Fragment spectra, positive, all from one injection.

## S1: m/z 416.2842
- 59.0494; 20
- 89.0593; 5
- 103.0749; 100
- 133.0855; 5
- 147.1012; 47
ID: Fragments: 147.1012 C7H15O3+, 133.0855 C6H13O3+, 103.0749 C5H11O2+, 59.0494 C3H7O+. Likely COCCOCCOCCOCCOCCOCCOCCOCCOC (C18H38O9, [M+NH4]+). Class: Organooxygen compounds. Estimated probability 0.78. Retention time: 272 s.
Possible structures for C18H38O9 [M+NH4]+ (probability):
COCCOCCOCCOCCOCCOCCOCCOCCOC (78%)
other (22%)

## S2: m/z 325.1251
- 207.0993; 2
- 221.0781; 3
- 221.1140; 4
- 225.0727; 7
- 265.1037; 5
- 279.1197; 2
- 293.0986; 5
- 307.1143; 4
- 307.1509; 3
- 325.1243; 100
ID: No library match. Ranked ion formulas (unconfirmed): C14H22NaO7+ 0.73. The first would be C14H22O7 as [M+Na]+. Neutral losses: H2O to 307.1143, CH4O to 293.0986, CH2O2 to 279.1197, C2H4O2 to 265.1037. Retention time: 280 s.

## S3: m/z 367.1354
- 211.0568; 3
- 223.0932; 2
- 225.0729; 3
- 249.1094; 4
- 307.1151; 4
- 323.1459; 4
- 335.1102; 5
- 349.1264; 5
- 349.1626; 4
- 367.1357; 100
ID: Fragments: 335.1102 C15H20NaO7+, 323.1459 C15H24NaO6+, 249.1094 C12H18NaO4+, 225.0729 C9H14NaO5+, 223.0932 C10H16NaO4+, 211.0568 C8H12NaO5+. Likely formula C16H24O8 ([M+Na]+, ion C16H24NaO8+). Estimated probability 0.87. Retention time: 280 s.

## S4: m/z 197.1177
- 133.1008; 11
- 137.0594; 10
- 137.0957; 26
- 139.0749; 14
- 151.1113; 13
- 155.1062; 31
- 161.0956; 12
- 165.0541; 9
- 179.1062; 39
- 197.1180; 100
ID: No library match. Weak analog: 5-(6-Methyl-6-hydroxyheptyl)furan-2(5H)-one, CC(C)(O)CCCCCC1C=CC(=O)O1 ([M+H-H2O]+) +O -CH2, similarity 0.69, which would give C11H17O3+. No confident formula. Neutral losses: H2O to 179.1062, C2H2O to 155.1062, CH2O2 to 151.1113, C2H4O2 to 137.0957. Small ions: 155.1062 C9H15O2+, 151.1113 C10H15O+, 137.0957 C9H13O+, 133.1008 C10H13+. Retention time: 281 s.

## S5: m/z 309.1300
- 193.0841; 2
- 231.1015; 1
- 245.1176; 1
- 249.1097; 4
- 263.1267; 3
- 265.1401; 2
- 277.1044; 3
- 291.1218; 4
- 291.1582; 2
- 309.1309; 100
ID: Peaks explained: 277.1044 C13H18NaO5+, 265.1401 C13H22NaO4+, 249.1097 C12H18NaO4+. Tentative composition C14H22NaO6+. Estimated probability 0.63. Retention time: 282 s.

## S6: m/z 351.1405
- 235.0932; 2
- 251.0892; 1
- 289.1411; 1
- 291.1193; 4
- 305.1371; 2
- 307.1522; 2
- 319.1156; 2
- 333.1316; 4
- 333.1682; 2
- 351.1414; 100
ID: Main product ions: 291.1193 C14H20NaO5+, 289.1411 C15H22NaO4+, 251.0892 C13H15O5+, 235.0932 C11H16NaO4+. Likely formula C16H24O7 ([M+Na]+, ion C16H24NaO7+). Estimated probability 0.79. Retention time: 284 s.

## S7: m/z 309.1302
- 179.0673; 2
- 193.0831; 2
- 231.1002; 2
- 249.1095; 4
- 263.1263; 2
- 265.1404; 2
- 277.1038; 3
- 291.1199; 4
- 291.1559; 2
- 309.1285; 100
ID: Peaks explained: 291.1199 C14H20NaO5+, 277.1038 C13H18NaO5+, 249.1095 C12H18NaO4+, 193.0831 C9H14NaO3+. Tentative composition C14H22NaO6+. Estimated probability 0.63. Retention time: 284 s.

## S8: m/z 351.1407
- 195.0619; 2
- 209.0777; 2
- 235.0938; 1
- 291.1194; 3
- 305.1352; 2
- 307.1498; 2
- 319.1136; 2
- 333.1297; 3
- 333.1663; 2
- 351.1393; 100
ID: Main product ions: 333.1297 C16H22NaO6+, 319.1136 C15H20NaO6+, 291.1194 C14H20NaO5+. Likely formula C16H24O7 ([M+Na]+, ion C16H24NaO7+). Estimated probability 0.79. Retention time: 288 s.

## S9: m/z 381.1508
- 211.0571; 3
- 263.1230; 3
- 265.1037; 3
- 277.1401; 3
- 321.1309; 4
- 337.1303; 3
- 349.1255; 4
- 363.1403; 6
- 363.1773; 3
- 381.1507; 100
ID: Main product ions: 363.1403 C17H24NaO7+, 349.1255 C16H22NaO7+, 211.0571 C8H12NaO5+. Likely formula C17H26O8 ([M+Na]+, ion C17H26NaO8+). Estimated probability 0.79. Retention time: 289 s.

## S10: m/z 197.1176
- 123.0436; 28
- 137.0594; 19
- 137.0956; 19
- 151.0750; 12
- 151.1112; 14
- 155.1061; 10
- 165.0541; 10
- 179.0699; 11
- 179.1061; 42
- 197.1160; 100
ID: Main product ions: 179.1061 C11H15O2+, 137.0594 C8H9O2+, 123.0436 C7H7O2+. Likely formula C11H16O3 ([M+H]+, ion C11H17O3+). Estimated probability 0.72. Retention time: 289 s.
Possible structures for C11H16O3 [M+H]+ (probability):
Loliolide, CC1(C)CC(O)CC2(C)OC(=O)C=C12 (27%)
other (73%)

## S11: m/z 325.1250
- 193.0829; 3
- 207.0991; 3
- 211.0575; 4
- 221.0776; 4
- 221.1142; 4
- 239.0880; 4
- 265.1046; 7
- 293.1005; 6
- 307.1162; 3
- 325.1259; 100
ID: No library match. No confident formula. Neutral losses: C2H4O2 to 265.1046, C5H8O4 to 193.0829. Retention time: 292 s.

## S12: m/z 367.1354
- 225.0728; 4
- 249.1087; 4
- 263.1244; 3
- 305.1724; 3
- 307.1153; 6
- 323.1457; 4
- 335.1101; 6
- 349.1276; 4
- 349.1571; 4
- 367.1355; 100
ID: Assigned ions: 335.1101 C15H20NaO7+, 323.1457 C15H24NaO6+, 249.1087 C12H18NaO4+, 225.0728 C9H14NaO5+. Tentative composition C16H24NaO8+. Estimated probability 0.79. Retention time: 292 s.

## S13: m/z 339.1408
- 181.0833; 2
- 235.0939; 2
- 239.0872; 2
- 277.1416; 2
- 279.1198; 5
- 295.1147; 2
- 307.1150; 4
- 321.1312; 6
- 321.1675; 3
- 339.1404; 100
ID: Assigned ions: 307.1150 C14H20NaO6+, 279.1198 C13H20NaO5+. Likely formula C15H24O7 ([M+Na]+, ion C15H24NaO7+). Estimated probability 0.80. Retention time: 293 s.

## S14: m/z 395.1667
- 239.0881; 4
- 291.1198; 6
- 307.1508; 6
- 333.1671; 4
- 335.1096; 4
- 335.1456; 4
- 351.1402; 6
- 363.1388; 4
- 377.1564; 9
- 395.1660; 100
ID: Fragments: 377.1564 C18H26NaO7+, 351.1402 C16H24NaO7+, 291.1198 C14H20NaO5+. Likely formula C18H28O8 ([M+Na]+, ion C18H28NaO8+). Estimated probability 0.77. Retention time: 294 s.

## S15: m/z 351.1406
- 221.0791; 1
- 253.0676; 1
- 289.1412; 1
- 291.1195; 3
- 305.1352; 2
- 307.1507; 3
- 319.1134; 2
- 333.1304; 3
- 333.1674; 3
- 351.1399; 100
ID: Likely formula C16H24O7 ([M+Na]+, ion C16H24NaO7+). Estimated probability 0.78. Retention time: 300 s.

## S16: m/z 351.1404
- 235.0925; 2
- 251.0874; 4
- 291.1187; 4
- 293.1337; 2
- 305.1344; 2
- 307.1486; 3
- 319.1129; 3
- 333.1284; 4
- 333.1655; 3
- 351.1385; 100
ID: Peaks explained: 333.1284 C16H22NaO6+, 291.1187 C14H20NaO5+, 251.0874 C11H16NaO5+. Likely formula C16H24O7 ([M+Na]+, ion C16H24NaO7+). Estimated probability 0.80. Retention time: 303 s.

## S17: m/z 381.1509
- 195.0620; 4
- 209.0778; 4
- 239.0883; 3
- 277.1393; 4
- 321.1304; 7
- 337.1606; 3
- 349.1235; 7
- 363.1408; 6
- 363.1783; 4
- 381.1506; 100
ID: Peaks explained: 363.1408 C17H24NaO7+, 349.1235 C16H22NaO7+, 209.0778 C9H14NaO4+, 195.0620 C8H12NaO4+. Likely formula C17H26O8 ([M+Na]+, ion C17H26NaO8+). Estimated probability 0.80. Retention time: 306 s.

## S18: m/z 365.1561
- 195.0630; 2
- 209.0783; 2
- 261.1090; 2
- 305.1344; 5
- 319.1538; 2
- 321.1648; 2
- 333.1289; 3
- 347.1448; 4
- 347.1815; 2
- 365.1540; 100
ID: Likely formula C17H26O7 ([M+Na]+, ion C17H26NaO7+). A better scan would help confirm this. Estimated probability 0.75. Retention time: 315 s.

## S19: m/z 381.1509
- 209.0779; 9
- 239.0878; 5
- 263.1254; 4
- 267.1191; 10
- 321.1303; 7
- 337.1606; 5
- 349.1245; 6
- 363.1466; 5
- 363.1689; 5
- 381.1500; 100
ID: Peaks explained: 267.1191 C12H20NaO5+, 209.0779 C9H14NaO4+. Likely formula C17H26O8 ([M+Na]+, ion C17H26NaO8+). Estimated probability 0.77. Retention time: 317 s.

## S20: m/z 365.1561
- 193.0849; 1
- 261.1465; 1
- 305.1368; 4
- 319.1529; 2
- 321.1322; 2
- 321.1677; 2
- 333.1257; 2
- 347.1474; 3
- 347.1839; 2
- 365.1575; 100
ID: Tentative composition C17H26NaO7+. A better scan would help confirm this. Estimated probability 0.69. Retention time: 321 s.

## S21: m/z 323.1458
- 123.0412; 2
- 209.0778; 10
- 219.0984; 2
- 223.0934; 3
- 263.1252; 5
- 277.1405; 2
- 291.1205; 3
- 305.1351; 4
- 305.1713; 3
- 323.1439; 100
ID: Likely formula C15H24O6 ([M+Na]+, ion C15H24NaO6+). A better scan would help confirm this. Estimated probability 0.77. Retention time: 325 s.

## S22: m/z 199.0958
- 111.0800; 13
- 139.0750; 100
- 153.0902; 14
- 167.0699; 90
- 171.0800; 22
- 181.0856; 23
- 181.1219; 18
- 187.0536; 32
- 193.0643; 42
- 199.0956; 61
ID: Fragments: 167.0699 C9H11O3+, 139.0750 C8H11O2+. Likely formula C10H14O4 ([M+H]+, ion C10H15O4+). Estimated probability 0.77. Retention time: 328 s.

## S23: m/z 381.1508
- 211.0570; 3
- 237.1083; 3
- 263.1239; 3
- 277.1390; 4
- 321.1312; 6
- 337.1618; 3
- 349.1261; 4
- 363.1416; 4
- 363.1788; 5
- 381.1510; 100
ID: Likely formula C17H26O8 ([M+Na]+, ion C17H26NaO8+). Estimated probability 0.79. Retention time: 328 s.

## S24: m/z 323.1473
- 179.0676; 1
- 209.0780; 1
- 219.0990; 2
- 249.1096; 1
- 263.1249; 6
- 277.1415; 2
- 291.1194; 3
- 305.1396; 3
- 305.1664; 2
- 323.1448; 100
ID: Likely formula C15H24O6 ([M+Na]+, ion C15H24NaO6+). A better scan would help confirm this. Estimated probability 0.70. Retention time: 329 s.

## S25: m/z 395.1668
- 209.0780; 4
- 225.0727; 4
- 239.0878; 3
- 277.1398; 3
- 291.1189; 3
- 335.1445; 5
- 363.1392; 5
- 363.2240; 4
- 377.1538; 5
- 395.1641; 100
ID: Assigned ions: 363.1392 C17H24NaO7+, 335.1445 C16H24NaO6+. Tentative composition C18H28NaO8+. Estimated probability 0.77. Retention time: 332 s.

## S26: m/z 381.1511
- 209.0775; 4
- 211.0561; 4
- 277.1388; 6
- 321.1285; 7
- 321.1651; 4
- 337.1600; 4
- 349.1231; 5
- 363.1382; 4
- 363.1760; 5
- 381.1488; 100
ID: Peaks explained: 321.1285 C15H22NaO6+, 277.1388 C14H22NaO4+. Likely formula C17H26O8 ([M+Na]+, ion C17H26NaO8+). Estimated probability 0.79. Retention time: 332 s.

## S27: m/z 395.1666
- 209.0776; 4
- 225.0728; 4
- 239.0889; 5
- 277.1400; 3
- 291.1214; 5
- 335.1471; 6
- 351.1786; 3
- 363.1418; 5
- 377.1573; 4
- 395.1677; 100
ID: Assigned ions: 335.1471 C18H23O6+, 291.1214 C16H19O5+, 239.0889 C10H16NaO5+, 225.0728 C9H14NaO5+. Tentative composition C18H28NaO8+. Estimated probability 0.64. Retention time: 334 s.

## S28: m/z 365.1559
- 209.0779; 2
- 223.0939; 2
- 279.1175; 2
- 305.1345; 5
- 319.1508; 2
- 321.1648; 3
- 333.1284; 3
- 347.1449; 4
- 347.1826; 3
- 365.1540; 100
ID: Peaks explained: 347.1449 C17H24NaO6+, 333.1284 C16H22NaO6+, 321.1648 C16H26NaO5+, 319.1508 C16H24NaO5+, 305.1345 C15H22NaO5+, 223.0939 C10H16NaO4+. Likely formula C17H26O7 ([M+Na]+, ion C17H26NaO7+). Estimated probability 0.79. Retention time: 336 s.

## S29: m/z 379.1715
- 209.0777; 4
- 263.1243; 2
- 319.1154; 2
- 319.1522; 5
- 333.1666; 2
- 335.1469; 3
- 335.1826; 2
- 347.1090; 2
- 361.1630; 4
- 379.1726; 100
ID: Fragment formulas: 319.1522 C18H23O5+, 263.1243 C13H20NaO4+, 209.0777 C9H14NaO4+. Likely formula C18H28O7 ([M+Na]+, ion C18H28NaO7+). Estimated probability 0.79. Retention time: 337 s.

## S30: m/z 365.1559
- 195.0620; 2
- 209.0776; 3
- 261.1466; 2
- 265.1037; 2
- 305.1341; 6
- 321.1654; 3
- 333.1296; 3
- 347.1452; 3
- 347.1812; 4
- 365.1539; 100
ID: Peaks explained: 347.1452 C17H24NaO6+, 333.1296 C16H22NaO6+, 321.1654 C16H26NaO5+, 305.1341 C15H22NaO5+. Likely formula C17H26O7 ([M+Na]+, ion C17H26NaO7+). Estimated probability 0.79. Retention time: 337 s.

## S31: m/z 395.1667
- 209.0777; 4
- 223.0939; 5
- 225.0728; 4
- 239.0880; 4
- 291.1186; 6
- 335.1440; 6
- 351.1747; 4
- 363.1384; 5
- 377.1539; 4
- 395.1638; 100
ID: Fragment formulas: 363.1384 C17H24NaO7+, 335.1440 C16H24NaO6+, 291.1186 C14H20NaO5+, 223.0939 C10H16NaO4+. Tentative composition C18H28NaO8+. Estimated probability 0.77. Retention time: 344 s.

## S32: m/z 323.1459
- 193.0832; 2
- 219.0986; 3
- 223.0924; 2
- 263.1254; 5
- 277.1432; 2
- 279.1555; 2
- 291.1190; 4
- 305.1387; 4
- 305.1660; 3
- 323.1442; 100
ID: Likely formula C15H24O6 ([M+Na]+, ion C15H24NaO6+). A better scan would help confirm this. Estimated probability 0.92. Retention time: 346 s.
Possible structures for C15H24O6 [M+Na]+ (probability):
CC(O)C1(C)OC2(CCCCO2)C2(CCCCO2)OC1=O (14%)
other (86%)

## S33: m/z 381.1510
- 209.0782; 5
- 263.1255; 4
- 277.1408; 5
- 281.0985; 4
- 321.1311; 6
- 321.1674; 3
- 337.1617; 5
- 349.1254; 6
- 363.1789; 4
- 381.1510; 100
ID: Tentative composition C17H26NaO8+. Estimated probability 0.65. Retention time: 346 s.

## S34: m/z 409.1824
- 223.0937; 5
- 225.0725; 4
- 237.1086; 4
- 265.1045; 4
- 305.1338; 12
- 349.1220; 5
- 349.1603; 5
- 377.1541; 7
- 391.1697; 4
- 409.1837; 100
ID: Tentative composition C19H30NaO8+. A better scan would help confirm this. Estimated probability 0.85. Retention time: 346 s.

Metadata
Source given for the study: environmental samples
Mass spectrometer: LTQ Orbitrap Elite
Sample: material: sea spray aerosol on filter
Data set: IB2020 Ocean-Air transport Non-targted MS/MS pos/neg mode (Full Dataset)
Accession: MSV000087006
